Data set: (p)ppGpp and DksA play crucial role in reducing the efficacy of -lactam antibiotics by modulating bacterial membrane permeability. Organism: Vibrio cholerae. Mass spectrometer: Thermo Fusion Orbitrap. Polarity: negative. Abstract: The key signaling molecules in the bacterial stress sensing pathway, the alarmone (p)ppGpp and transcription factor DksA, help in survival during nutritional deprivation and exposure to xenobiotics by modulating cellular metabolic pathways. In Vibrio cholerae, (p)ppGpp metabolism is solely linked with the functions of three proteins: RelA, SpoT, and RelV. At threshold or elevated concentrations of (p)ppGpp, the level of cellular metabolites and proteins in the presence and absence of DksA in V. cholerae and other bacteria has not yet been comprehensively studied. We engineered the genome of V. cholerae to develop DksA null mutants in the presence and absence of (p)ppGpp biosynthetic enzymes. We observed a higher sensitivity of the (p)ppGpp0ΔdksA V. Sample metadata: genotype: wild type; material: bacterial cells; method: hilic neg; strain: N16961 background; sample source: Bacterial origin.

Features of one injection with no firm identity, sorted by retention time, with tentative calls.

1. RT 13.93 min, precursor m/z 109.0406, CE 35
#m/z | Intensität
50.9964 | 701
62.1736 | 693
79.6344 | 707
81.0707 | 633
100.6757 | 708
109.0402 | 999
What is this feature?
Composition C5H5N2O-; not identified further. A better scan would help confirm this. Some main peaks are unassigned, so the spectrum may be mixed. The spectrum may be mixed.

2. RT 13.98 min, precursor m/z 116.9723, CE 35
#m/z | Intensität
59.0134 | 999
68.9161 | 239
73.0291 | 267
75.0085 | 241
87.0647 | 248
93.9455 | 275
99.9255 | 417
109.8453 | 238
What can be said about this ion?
No formula scored well. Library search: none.

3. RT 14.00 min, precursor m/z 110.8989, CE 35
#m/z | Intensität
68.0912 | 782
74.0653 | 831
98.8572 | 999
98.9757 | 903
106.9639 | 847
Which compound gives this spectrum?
Likely inorganic or metal-containing ion. The spectrum may be mixed.

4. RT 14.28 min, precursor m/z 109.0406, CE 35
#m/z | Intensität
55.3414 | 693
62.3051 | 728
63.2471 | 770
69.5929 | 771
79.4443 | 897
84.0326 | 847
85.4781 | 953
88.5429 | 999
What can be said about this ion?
Composition C5H5N2O-; not identified further. A better scan would help confirm this. Some main peaks are unassigned, so the spectrum may be mixed. The spectrum may be mixed.

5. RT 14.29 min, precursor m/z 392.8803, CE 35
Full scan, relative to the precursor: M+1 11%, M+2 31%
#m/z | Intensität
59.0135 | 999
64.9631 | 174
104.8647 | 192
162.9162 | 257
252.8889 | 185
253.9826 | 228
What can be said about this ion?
Likely inorganic or metal-containing ion.

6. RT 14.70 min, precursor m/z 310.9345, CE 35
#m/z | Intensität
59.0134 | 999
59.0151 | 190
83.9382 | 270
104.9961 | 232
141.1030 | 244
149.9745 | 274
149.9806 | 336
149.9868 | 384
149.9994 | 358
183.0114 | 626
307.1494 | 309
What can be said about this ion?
No formula scored well. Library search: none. The spectrum may be mixed.

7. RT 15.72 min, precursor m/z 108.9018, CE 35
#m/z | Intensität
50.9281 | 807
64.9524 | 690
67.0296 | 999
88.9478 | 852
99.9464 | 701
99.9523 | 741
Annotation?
Likely inorganic or metal-containing ion.

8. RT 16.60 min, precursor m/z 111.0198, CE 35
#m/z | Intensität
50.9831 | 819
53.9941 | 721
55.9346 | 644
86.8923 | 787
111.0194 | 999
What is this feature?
Likely inorganic or metal-containing ion.
